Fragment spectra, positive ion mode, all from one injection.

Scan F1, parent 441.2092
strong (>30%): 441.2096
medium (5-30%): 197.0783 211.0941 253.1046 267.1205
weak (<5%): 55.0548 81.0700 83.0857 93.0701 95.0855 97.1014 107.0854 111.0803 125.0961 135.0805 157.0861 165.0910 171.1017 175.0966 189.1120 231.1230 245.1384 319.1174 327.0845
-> Assigned ions: 211.0941 C9H16NaO4+, 197.0783 C8H14NaO4+. Tentative composition C20H34NaO9+. Eluted at 225 s.

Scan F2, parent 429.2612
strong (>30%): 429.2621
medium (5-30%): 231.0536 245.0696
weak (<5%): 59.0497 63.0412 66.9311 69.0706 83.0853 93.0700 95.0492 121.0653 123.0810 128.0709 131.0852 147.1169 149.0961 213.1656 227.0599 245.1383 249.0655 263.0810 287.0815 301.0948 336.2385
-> Composition C24H38NaO5+; not identified further. Another ion of the same compound would help confirm this. Eluted at 218 s.

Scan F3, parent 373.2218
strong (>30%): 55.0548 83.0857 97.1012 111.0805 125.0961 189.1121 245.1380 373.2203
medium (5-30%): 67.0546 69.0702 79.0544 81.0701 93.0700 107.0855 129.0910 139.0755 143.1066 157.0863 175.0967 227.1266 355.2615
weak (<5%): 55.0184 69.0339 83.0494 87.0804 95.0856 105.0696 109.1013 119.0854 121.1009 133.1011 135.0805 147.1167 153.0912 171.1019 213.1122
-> Fragments: 125.0961 C8H13O+, 111.0805 C7H11O+, 97.1012 C7H13+, 83.0857 C6H11+. Tentative composition C19H33O7+. Eluted at 220 s.

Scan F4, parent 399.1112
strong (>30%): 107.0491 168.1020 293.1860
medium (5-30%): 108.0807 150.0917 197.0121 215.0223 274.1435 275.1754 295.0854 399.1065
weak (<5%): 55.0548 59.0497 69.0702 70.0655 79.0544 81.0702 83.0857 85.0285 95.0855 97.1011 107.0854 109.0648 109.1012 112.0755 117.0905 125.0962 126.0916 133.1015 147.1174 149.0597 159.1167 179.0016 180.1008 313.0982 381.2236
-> Low-mass fragments fit 168.1020 C9H14NO2+, 150.0917 C9H12NO+, 108.0807 C7H10N+, 107.0491 C7H7O+. Eluted at 224 s.

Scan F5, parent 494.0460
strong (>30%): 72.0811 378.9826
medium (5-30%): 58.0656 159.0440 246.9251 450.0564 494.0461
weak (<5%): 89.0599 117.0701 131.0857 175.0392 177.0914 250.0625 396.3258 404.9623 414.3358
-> Ranked ion formulas (unconfirmed): C18H18NNaO12P+ (95% of fragment height); C15H22KNO13P+ (95% of fragment height). Low-mass fragments fit 72.0811 C4H10N+, 58.0656 C3H8N+. Eluted at 213 s.

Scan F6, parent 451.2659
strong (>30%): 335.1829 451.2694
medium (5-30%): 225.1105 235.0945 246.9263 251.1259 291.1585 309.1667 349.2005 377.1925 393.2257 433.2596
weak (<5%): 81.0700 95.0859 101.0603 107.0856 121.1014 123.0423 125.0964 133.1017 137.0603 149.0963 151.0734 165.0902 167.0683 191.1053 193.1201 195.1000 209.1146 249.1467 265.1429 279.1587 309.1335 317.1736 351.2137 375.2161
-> Ion C23H40NaO7+, likely [M+Na]+ of C23H40O7; structure open. This scan alone may not settle the call. Eluted at 224 s.

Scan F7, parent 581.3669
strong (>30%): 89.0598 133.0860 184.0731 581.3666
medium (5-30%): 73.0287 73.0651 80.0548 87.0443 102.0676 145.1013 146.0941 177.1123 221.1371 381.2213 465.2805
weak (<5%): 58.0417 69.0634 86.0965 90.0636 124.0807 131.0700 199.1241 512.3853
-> Low-mass fragments fit 145.1013 C11H13+, 133.0860 C6H13O3+, 89.0598 C4H9O2+, 87.0443 C4H7O2+, 73.0651 C4H9O+, 73.0287 C3H5O2+. Eluted at 213 s.

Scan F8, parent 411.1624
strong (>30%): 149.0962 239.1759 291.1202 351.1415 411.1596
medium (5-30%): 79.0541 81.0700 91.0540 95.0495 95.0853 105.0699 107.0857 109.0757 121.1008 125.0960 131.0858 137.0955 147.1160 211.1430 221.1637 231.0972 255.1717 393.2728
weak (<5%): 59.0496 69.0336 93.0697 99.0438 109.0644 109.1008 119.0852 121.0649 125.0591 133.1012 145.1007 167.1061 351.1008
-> Ranked ion formulas (unconfirmed): C16H23N6O7+ (87% of fragment height). Losses from the precursor: C2H4O2 to 351.1415. Low-mass fragments fit 149.0962 C10H13O+, 131.0858 C10H11+, 125.0960 C8H13O+, 109.0757 C6H9N2+, 107.0857 C8H11+, 95.0495 C6H7O+, 91.0540 C7H7+, 79.0541 C6H7+. Eluted at 217 s.

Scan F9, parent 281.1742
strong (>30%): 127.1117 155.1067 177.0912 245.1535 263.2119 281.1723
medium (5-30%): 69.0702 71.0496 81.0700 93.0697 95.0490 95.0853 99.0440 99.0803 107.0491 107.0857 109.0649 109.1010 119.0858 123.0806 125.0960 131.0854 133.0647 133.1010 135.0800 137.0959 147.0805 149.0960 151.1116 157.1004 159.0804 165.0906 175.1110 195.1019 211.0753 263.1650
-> Losses from the precursor: 2 H2O to 245.1535. Low-mass fragments fit 155.1067 C9H15O2+, 149.0960 C10H13O+, 137.0959 C9H13O+, 127.1117 C8H15O+, 107.0857 C8H11+, 107.0491 C7H7O+, 99.0803 C6H11O+, 71.0496 C4H7O+. Eluted at 213 s.

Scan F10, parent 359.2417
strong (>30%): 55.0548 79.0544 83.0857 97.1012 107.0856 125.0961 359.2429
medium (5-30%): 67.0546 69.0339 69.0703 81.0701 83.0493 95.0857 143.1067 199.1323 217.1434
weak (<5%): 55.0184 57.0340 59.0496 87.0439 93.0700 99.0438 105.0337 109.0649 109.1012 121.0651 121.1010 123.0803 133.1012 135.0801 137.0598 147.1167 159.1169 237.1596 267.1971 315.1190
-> Low-mass fragments fit 143.1067 C8H15O2+, 125.0961 C8H13O+, 107.0856 C8H11+, 97.1012 C7H13+, 83.0857 C6H11+, 81.0701 C6H9+, 79.0544 C6H7+, 67.0546 C5H7+. Eluted at 222 s.

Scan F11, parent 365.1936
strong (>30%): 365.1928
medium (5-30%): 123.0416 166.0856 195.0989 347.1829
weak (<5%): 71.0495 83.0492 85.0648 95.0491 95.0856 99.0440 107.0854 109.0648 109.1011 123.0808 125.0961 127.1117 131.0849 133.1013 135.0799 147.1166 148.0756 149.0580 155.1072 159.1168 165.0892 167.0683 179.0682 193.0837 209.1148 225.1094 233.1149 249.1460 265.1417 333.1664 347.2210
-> Ion C18H30NaO6+, likely [M+Na]+ of C18H30O6; structure open. This scan alone may not settle the call. Eluted at 214 s.

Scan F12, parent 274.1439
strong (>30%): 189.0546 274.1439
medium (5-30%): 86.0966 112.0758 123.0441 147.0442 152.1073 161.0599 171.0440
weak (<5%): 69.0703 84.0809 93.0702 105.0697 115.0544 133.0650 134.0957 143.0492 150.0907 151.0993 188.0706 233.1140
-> Fragments: 189.0546 C11H9O3+, 123.0441 C7H7O2+, 86.0966 C5H12N+. Tentatively O=C(C=CC=Cc1ccc(O)c(O)c1)N1CCCCC1 (C16H19NO3, [M+H]+). Class: Piperidines. Eluted at 216 s.
Chance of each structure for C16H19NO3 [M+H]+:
O=C(C=CC=Cc1ccc(O)c(O)c1)N1CCCCC1 66%
not listed 34%

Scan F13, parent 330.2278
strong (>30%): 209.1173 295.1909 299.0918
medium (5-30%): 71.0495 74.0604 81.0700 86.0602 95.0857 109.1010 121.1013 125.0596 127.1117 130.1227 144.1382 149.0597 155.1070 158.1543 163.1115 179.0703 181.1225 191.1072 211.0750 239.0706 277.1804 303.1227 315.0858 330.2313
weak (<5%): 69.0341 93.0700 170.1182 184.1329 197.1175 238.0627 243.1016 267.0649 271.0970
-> Assigned ions: 295.1909 C17H27O4+, 277.1804 C17H25O3+, 155.1070 C9H15O2+, 149.0597 C9H9O2+, 127.1117 C8H15O+, 125.0596 C7H9O2+. Ion C17H32NO5+, likely [M+NH4]+ of C17H28O5; structure open. Much of the strong signal is not assigned to this ion. Eluted at 213 s.

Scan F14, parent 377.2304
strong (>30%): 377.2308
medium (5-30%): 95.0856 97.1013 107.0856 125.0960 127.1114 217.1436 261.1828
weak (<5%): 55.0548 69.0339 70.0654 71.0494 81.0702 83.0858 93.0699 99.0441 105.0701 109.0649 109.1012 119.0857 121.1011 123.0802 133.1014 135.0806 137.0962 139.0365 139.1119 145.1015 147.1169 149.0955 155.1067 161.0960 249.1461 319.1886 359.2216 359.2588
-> Low-mass fragments fit 155.1067 C9H15O2+, 127.1114 C8H15O+, 125.0960 C8H13O+, 107.0856 C8H11+, 99.0441 C5H7O2+, 97.1013 C7H13+, 95.0856 C7H11+, 70.0654 C4H8N+. Eluted at 220 s.

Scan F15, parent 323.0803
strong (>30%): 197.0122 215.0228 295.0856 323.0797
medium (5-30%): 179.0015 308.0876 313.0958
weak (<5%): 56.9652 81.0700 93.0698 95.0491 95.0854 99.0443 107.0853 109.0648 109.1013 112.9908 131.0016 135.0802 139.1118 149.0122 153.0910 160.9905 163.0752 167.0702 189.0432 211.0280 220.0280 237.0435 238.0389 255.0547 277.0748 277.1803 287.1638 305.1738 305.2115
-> Reads as metal adduct ion. Eluted at 223 s.

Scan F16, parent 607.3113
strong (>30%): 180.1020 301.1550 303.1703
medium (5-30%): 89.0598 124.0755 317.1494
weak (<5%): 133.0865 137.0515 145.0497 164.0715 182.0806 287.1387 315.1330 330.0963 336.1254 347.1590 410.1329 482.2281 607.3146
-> Fragments: 317.1494 C17H21N2O4+, 303.1703 C17H23N2O3+, 301.1550 C17H21N2O3+, 180.1020 C10H14NO2+. Ion C33H43N4O7+, likely [M+H]+ of C33H42N4O7; structure open. Class: Tetrapyrroles and derivatives. Eluted at 215 s.

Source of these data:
Sample origin: Homo sapiens
Acquired on: Q Exactive
Run details: time: day 20; treatment: bacteriophage therapy with antibiotics; material: feces swab; method: C18 reverse phase, positive ESI, Q Exactive; clinical group: Staphylococcus aureus device infection; extract: ethanol-water (9:1)
Data set: Bacteriophage
MassIVE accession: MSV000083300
